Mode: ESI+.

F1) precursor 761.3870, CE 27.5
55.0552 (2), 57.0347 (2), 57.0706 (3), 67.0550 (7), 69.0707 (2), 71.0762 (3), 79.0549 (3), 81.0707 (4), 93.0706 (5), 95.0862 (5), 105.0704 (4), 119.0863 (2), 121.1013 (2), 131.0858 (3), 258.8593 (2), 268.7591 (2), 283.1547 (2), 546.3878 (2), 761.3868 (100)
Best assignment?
Low-mass fragments fit 131.0858 C10H11+, 121.1013 C9H13+, 119.0863 C9H11+, 105.0704 C8H9+, 95.0862 C7H11+, 93.0706 C7H9+, 79.0549 C6H7+.

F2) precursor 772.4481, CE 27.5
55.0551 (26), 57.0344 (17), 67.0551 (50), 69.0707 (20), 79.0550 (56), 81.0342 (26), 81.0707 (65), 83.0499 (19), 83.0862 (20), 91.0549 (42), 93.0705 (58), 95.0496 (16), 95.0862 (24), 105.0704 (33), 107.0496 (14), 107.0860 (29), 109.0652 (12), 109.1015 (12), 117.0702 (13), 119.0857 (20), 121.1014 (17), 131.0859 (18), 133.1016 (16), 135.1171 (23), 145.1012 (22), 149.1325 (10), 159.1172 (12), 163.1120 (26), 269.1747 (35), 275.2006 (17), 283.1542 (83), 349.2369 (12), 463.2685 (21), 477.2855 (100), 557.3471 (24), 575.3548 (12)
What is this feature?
C39H66NO14+; most likely C39H62O14 as [M+NH4]+. No structure assigned.
Annotated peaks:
  477.2855: C27H41O7+
  283.1542: C15H23O5+
  275.2006: C18H27O2+
  269.1747: C15H25O4+
  163.1120: C11H15O+
  159.1172: C12H15+
  149.1325: C11H17+
  145.1012: C11H13+
  135.1171: C10H15+
  133.1016: C10H13+
  131.0859: C10H11+
  121.1014: C9H13+
  119.0857: C9H11+
  117.0702: C9H9+
  109.1015: C8H13+
  109.0652: C7H9O+
  107.0860: C8H11+
  107.0496: C7H7O+
  105.0704: C8H9+
  95.0862: C7H11+
  95.0496: C6H7O+
  93.0705: C7H9+
  91.0549: C7H7+
  83.0862: C6H11+
  83.0499: C5H7O+
  81.0707: C6H9+
  81.0342: C5H5O+
  79.0550: C6H7+
  69.0707: C5H9+
  67.0551: C5H7+
  57.0344: C3H5O+
  55.0551: C4H7+

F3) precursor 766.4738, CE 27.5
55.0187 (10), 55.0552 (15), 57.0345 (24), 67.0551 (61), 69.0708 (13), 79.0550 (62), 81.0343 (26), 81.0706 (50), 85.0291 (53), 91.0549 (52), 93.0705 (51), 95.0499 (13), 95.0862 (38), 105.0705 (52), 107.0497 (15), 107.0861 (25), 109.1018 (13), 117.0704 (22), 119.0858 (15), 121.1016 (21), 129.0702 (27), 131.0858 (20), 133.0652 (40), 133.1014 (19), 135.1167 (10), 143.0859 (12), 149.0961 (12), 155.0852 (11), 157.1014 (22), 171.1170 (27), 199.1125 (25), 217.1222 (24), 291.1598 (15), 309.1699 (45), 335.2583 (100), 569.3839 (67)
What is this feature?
C41H68NO12+; most likely C41H64O12 as [M+NH4]+. No structure assigned.
Annotated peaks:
  569.3839: C35H53O6+ (loss of C6H15NO6)
  335.2583: C21H35O3+
  309.1699: C17H25O5+
  291.1598: C17H23O4+
  217.1222: C14H17O2+
  199.1125: C14H15O+
  171.1170: C13H15+
  157.1014: C12H13+
  155.0852: C12H11+
  149.0961: C10H13O+
  143.0859: C11H11+
  135.1167: C10H15+
  133.1014: C10H13+
  133.0652: C9H9O+
  131.0858: C10H11+
  129.0702: C10H9+
  121.1016: C9H13+
  119.0858: C9H11+
  117.0704: C9H9+
  109.1018: C8H13+
  107.0861: C8H11+
  107.0497: C7H7O+
  105.0705: C8H9+
  95.0862: C7H11+
  95.0499: C6H7O+
  93.0705: C7H9+
  91.0549: C7H7+
  85.0291: C4H5O2+
  81.0706: C6H9+
  81.0343: C5H5O+
  79.0550: C6H7+
  69.0708: C5H9+
  67.0551: C5H7+
  57.0345: C3H5O+
  55.0552: C4H7+
  55.0187: C3H3O+

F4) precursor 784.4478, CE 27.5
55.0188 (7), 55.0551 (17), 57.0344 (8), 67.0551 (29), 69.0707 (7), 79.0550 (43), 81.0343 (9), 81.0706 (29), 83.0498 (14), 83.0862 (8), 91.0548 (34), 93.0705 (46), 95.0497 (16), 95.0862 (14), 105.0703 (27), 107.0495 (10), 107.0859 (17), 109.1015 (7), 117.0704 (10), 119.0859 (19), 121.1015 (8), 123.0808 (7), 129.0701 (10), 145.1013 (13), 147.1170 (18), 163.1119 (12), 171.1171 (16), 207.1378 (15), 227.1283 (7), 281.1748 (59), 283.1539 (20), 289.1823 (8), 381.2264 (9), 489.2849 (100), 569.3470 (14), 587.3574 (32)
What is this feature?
C40H66NO14+; most likely C40H62O14 as [M+NH4]+. No structure assigned.
Annotated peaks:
  489.2849: C28H41O7+
  283.1539: C15H23O5+
  281.1748: C16H25O4+
  227.1283: C12H19O4+
  207.1378: C13H19O2+
  171.1171: C13H15+
  163.1119: C11H15O+
  147.1170: C11H15+
  145.1013: C11H13+
  129.0701: C10H9+
  123.0808: C8H11O+
  121.1015: C9H13+
  119.0859: C9H11+
  117.0704: C9H9+
  109.1015: C8H13+
  107.0859: C8H11+
  107.0495: C7H7O+
  105.0703: C8H9+
  95.0862: C7H11+
  95.0497: C6H7O+
  93.0705: C7H9+
  91.0548: C7H7+
  83.0862: C6H11+
  83.0498: C5H7O+
  81.0706: C6H9+
  81.0343: C5H5O+
  79.0550: C6H7+
  69.0707: C5H9+
  67.0551: C5H7+
  57.0344: C3H5O+
  55.0551: C4H7+
  55.0188: C3H3O+

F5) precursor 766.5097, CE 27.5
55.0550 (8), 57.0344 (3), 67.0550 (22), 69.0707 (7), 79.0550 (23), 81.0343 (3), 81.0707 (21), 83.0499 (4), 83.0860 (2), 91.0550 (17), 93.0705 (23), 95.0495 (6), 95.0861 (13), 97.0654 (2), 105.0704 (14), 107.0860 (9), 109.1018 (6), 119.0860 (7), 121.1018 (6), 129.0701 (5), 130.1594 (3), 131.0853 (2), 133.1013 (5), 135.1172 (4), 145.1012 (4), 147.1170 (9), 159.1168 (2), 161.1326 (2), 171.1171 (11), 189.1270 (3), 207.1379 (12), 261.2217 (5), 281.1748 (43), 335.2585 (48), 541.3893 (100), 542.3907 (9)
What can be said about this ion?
Low-mass fragments fit 171.1171 C13H15+, 147.1170 C11H15+, 133.1013 C10H13+, 121.1018 C9H13+, 119.0860 C9H11+, 109.1018 C8H13+, 107.0860 C8H11+, 105.0704 C8H9+, 95.0861 C7H11+, 95.0495 C6H7O+, 93.0705 C7H9+.

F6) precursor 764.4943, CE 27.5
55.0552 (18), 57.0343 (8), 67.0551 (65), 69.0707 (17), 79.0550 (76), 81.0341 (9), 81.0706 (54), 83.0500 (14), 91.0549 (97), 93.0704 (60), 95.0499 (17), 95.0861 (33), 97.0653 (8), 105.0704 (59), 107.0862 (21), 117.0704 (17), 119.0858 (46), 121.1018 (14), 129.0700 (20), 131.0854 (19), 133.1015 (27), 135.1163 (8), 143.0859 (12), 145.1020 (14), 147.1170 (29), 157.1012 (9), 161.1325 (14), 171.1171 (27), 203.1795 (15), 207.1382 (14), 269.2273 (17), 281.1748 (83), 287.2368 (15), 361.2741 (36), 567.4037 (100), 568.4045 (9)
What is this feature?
Best ion formula, uncertain: C42H70NO11+.
Annotated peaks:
  361.2741: C23H37O3+
  281.1748: C16H25O4+
  269.2273: C20H29+
  207.1382: C13H19O2+
  203.1795: C15H23+
  171.1171: C13H15+
  161.1325: C12H17+
  157.1012: C12H13+
  147.1170: C11H15+
  145.1020: C11H13+
  143.0859: C11H11+
  135.1163: C10H15+
  133.1015: C10H13+
  131.0854: C10H11+
  129.0700: C10H9+
  121.1018: C9H13+
  119.0858: C9H11+
  117.0704: C9H9+
  107.0862: C8H11+
  105.0704: C8H9+
  97.0653: C6H9O+
  95.0861: C7H11+
  95.0499: C6H7O+
  93.0704: C7H9+
  91.0549: C7H7+
  83.0500: C5H7O+
  81.0706: C6H9+
  81.0341: C5H5O+
  79.0550: C6H7+
  69.0707: C5H9+
  67.0551: C5H7+
  57.0343: C3H5O+
  55.0552: C4H7+

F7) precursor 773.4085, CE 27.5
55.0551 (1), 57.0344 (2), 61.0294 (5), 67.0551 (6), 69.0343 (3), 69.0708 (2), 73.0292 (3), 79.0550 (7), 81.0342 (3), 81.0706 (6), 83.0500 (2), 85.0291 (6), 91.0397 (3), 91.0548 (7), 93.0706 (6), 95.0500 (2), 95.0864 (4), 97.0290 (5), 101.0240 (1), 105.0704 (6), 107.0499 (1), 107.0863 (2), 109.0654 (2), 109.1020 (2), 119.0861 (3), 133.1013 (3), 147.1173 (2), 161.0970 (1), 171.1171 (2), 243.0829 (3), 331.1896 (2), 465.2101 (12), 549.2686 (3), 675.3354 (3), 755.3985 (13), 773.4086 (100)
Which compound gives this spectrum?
Best ion formula, uncertain: C40H62NaO13+.
Annotated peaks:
  773.4086: precursor
  755.3985: C40H60NaO12+ (loss of H2O)
  675.3354: C34H52NaO12+ (loss of C6H10O)
  549.2686: C27H42NaO10+
  465.2101: C22H34NaO9+
  331.1896: C18H28NaO4+
  171.1171: C13H15+
  161.0970: C11H13O+
  147.1173: C11H15+
  133.1013: C10H13+
  119.0861: C9H11+
  109.1020: C8H13+
  109.0654: C7H9O+
  107.0863: C8H11+
  107.0499: C7H7O+
  105.0704: C8H9+
  101.0240: C4H5O3+
  97.0290: C5H5O2+
  95.0864: C7H11+
  95.0500: C6H7O+
  93.0706: C7H9+
  91.0548: C7H7+
  91.0397: C3H7O3+
  85.0291: C4H5O2+
  83.0500: C5H7O+
  81.0706: C6H9+
  81.0342: C5H5O+
  79.0550: C6H7+
  73.0292: C3H5O2+
  69.0708: C5H9+
  69.0343: C4H5O+
  67.0551: C5H7+
  61.0294: C2H5O2+
  57.0344: C3H5O+
  55.0551: C4H7+
Possible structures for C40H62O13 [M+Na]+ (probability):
  C=C1CC2CCC(O)C=CC(O)C3OC4CCC(CC(=O)CC5C(CC6OC(CCC1O2)CC(C)C6=C)OC(CC(O)CO)C5OC)OC4C(O)C3O (0.18)
  C=C1CC2CCC(=O)CC3OC4C(O)CC(CCC(O)CC(=O)CC5C(CC6OC(CCC1O2)CC(C)C6=C)OC(CC(O)CO)C5OC)OC4C3O (0.06)
  other (0.76)

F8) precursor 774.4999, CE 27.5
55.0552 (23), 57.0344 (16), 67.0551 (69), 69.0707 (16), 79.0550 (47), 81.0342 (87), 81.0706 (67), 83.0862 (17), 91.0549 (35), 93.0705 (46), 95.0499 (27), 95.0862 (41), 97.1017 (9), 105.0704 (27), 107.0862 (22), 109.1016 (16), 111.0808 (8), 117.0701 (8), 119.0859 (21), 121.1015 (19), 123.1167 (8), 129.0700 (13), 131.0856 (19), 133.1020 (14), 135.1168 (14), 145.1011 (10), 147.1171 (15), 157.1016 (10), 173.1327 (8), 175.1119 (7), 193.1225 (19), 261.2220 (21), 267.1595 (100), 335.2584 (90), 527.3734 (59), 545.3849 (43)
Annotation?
Low-mass fragments fit 173.1327 C13H17+, 157.1016 C12H13+, 147.1171 C11H15+, 135.1168 C10H15+, 133.1020 C10H13+, 131.0856 C10H11+, 129.0700 C10H9+, 123.1167 C9H15+, 121.1015 C9H13+, 119.0859 C9H11+, 117.0701 C9H9+, 111.0808 C7H11O+, 109.1016 C8H13+, 107.0862 C8H11+, 105.0704 C8H9+, 97.1017 C7H13+, 95.0862 C7H11+, 95.0499 C6H7O+, 93.0705 C7H9+, 91.0549 C7H7+, 83.0862 C6H11+. Commonly read as 91.0549 (benzyl or tropylium), though other structures fit.

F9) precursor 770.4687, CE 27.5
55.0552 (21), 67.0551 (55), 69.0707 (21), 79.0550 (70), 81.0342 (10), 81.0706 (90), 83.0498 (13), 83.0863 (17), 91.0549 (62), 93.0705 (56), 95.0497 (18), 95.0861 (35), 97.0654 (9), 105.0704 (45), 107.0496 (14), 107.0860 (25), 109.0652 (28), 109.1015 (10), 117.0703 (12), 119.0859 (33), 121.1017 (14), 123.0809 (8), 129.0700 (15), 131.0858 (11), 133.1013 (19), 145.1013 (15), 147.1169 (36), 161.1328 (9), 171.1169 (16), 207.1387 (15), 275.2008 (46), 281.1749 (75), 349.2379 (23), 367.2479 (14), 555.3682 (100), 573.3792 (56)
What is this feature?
Low-mass fragments fit 171.1169 C13H15+, 161.1328 C12H17+, 147.1169 C11H15+, 145.1013 C11H13+, 133.1013 C10H13+, 131.0858 C10H11+, 129.0700 C10H9+, 123.0809 C8H11O+, 121.1017 C9H13+, 119.0859 C9H11+, 117.0703 C9H9+, 109.1015 C8H13+, 109.0652 C7H9O+, 107.0860 C8H11+, 107.0496 C7H7O+, 105.0704 C8H9+, 97.0654 C6H9O+, 95.0861 C7H11+, 95.0497 C6H7O+, 93.0705 C7H9+, 91.0549 C7H7+, 83.0863 C6H11+, 83.0498 C5H7O+, 81.0706 C6H9+. Commonly read as 91.0549 (benzyl or tropylium), though other structures fit.

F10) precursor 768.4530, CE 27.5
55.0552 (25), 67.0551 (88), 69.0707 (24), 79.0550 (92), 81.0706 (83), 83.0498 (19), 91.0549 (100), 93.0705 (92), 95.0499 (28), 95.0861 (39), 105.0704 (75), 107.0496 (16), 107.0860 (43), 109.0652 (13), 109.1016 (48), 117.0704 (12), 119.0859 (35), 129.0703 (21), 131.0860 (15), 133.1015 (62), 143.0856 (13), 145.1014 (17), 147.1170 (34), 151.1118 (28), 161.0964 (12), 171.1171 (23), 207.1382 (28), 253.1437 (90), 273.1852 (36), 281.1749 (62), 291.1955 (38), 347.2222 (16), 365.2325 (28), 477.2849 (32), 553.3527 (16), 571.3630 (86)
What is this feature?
C40H66NO13+; most likely C40H62O13 as [M+NH4]+. No structure assigned.
Annotated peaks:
  571.3630: C34H51O7+ (loss of C6H15NO6)
  477.2849: C27H41O7+
  365.2325: C21H33O5+
  347.2222: C21H31O4+
  291.1955: C18H27O3+
  281.1749: C16H25O4+
  273.1852: C18H25O2+
  253.1437: C14H21O4+
  207.1382: C13H19O2+
  171.1171: C13H15+
  161.0964: C11H13O+
  151.1118: C10H15O+
  147.1170: C11H15+
  145.1014: C11H13+
  143.0856: C11H11+
  133.1015: C10H13+
  131.0860: C10H11+
  129.0703: C10H9+
  119.0859: C9H11+
  117.0704: C9H9+
  109.1016: C8H13+
  109.0652: C7H9O+
  107.0860: C8H11+
  107.0496: C7H7O+
  105.0704: C8H9+
  95.0861: C7H11+
  95.0499: C6H7O+
  93.0705: C7H9+
  91.0549: C7H7+
  83.0498: C5H7O+
  81.0706: C6H9+
  79.0550: C6H7+
  69.0707: C5H9+
  67.0551: C5H7+
  55.0552: C4H7+

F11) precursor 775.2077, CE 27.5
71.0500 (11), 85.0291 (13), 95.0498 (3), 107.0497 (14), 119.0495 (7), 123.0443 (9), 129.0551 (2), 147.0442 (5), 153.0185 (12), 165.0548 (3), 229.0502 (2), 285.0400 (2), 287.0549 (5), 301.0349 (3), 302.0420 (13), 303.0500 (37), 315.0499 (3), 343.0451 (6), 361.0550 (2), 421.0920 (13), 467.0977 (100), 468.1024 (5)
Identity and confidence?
C36H39O19+; most likely C36H38O19 as [M+H]+. No structure assigned.
Annotated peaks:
  467.0977: C24H19O10+
  421.0920: C23H17O8+
  343.0451: C17H11O8+
  303.0500: C15H11O7+
  287.0549: C15H11O6+
  153.0185: C7H5O4+
  147.0442: C9H7O2+
  123.0443: C7H7O2+
  119.0495: C8H7O+
  107.0497: C7H7O+
  85.0291: C4H5O2+
  71.0500: C4H7O+

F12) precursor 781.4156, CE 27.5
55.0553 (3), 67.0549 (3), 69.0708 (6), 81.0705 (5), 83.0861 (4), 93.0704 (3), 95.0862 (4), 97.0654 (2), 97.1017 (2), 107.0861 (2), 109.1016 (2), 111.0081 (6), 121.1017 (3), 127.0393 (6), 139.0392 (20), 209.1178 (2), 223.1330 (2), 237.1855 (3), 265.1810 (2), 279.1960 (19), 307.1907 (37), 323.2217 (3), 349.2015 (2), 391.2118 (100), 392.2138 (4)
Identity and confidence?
Possibly a dimer of the ion at 391.2118. Low-mass fragments fit 139.0392 C7H7O3+, 127.0393 C6H7O3+, 111.0081 C5H3O3+.

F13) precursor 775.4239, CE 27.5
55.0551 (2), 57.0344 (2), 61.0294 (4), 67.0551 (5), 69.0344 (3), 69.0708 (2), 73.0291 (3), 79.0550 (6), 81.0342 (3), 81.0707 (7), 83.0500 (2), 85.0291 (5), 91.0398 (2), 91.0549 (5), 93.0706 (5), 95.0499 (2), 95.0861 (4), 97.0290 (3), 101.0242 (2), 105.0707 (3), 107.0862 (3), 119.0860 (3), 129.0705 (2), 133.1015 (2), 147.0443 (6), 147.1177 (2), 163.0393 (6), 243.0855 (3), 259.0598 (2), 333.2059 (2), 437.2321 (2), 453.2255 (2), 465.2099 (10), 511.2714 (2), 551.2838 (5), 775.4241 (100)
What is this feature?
Best ion formula, uncertain: C40H64NaO13+.
Annotated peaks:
  775.4241: precursor
  551.2838: C27H44NaO10+
  465.2099: C22H34NaO9+
  453.2255: C25H34NaO6+
  437.2321: C25H34NaO5+
  243.0855: C9H16NaO6+
  163.0393: C9H7O3+
  147.1177: C11H15+
  147.0443: C9H7O2+
  133.1015: C10H13+
  129.0705: C10H9+
  119.0860: C9H11+
  107.0862: C8H11+
  105.0707: C8H9+
  101.0242: C4H5O3+
  97.0290: C5H5O2+
  95.0861: C7H11+
  95.0499: C6H7O+
  93.0706: C7H9+
  91.0549: C7H7+
  91.0398: C3H7O3+
  85.0291: C4H5O2+
  83.0500: C5H7O+
  81.0707: C6H9+
  81.0342: C5H5O+
  79.0550: C6H7+
  73.0291: C3H5O2+
  69.0708: C5H9+
  69.0344: C4H5O+
  67.0551: C5H7+
  61.0294: C2H5O2+
  57.0344: C3H5O+
  55.0551: C4H7+

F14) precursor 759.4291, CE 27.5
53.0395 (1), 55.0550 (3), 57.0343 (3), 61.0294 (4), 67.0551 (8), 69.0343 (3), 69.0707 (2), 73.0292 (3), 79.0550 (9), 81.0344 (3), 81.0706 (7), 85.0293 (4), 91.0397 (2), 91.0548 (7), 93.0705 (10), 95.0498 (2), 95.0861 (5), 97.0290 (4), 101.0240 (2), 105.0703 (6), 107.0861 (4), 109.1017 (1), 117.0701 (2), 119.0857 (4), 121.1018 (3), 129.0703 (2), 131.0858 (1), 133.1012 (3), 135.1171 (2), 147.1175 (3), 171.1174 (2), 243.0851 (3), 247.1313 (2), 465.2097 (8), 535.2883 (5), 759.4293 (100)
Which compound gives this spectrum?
C40H64NaO12+; most likely C40H64O12 as [M+Na]+. No structure assigned.
Annotated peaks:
  759.4293: precursor
  535.2883: C27H44NaO9+
  465.2097: C22H34NaO9+
  247.1313: C13H20NaO3+
  243.0851: C9H16NaO6+
  171.1174: C13H15+
  147.1175: C11H15+
  135.1171: C10H15+
  133.1012: C10H13+
  131.0858: C10H11+
  129.0703: C10H9+
  121.1018: C9H13+
  119.0857: C9H11+
  117.0701: C9H9+
  109.1017: C8H13+
  107.0861: C8H11+
  105.0703: C8H9+
  101.0240: C4H5O3+
  97.0290: C5H5O2+
  95.0861: C7H11+
  95.0498: C6H7O+
  93.0705: C7H9+
  91.0548: C7H7+
  91.0397: C3H7O3+
  85.0293: C4H5O2+
  81.0706: C6H9+
  81.0344: C5H5O+
  79.0550: C6H7+
  73.0292: C3H5O2+
  69.0707: C5H9+
  69.0343: C4H5O+
  67.0551: C5H7+
  61.0294: C2H5O2+
  57.0343: C3H5O+
  55.0550: C4H7+
  53.0395: C4H5+
Possible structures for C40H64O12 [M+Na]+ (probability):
  Nonactin, CC1CC2CCC(O2)C(C)C(=O)OC(C)CC2CCC(O2)C(C)C(=O)OC(C)CC2CCC(O2)C(C)C(=O)OC(C)CC2CCC(O2)C(C)C(=O)O1 (0.10)
  other (0.90)

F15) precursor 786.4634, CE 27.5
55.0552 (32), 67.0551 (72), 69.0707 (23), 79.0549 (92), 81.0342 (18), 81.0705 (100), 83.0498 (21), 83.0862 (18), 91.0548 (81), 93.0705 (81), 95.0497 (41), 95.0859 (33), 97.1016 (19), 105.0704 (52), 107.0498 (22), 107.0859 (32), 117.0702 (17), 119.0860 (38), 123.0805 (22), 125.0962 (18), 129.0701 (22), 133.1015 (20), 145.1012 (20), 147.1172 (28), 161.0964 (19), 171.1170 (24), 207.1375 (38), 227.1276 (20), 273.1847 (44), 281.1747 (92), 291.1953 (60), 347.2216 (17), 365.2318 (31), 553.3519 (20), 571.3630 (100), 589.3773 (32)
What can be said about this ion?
Low-mass fragments fit 171.1170 C13H15+, 147.1172 C11H15+, 145.1012 C11H13+, 133.1015 C10H13+, 129.0701 C10H9+, 125.0962 C8H13O+, 123.0805 C8H11O+, 119.0860 C9H11+, 117.0702 C9H9+, 107.0859 C8H11+, 107.0498 C7H7O+, 105.0704 C8H9+, 97.1016 C7H13+, 95.0859 C7H11+, 95.0497 C6H7O+, 93.0705 C7H9+, 91.0548 C7H7+, 83.0862 C6H11+, 83.0498 C5H7O+, 81.0705 C6H9+, 81.0342 C5H5O+, 79.0549 C6H7+. Commonly read as 91.0548 (benzyl or tropylium), though other structures fit.

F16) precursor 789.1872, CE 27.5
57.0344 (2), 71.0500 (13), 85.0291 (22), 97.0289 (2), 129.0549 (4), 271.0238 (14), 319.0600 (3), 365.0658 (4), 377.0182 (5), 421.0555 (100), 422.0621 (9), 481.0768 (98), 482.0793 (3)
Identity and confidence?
Best ion formula, uncertain: C36H37O20+.
Annotated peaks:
  481.0768: C24H17O11+
  421.0555: C22H13O9+
  129.0549: C6H9O3+
  85.0291: C4H5O2+
  71.0500: C4H7O+

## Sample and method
Species named by the depositors: Nephrolepis auriculata
Mass spectrometer: Q Exactive
Project: Reference metabolome of Nephrolepis auriculata, several tissues, redundant spectra removed
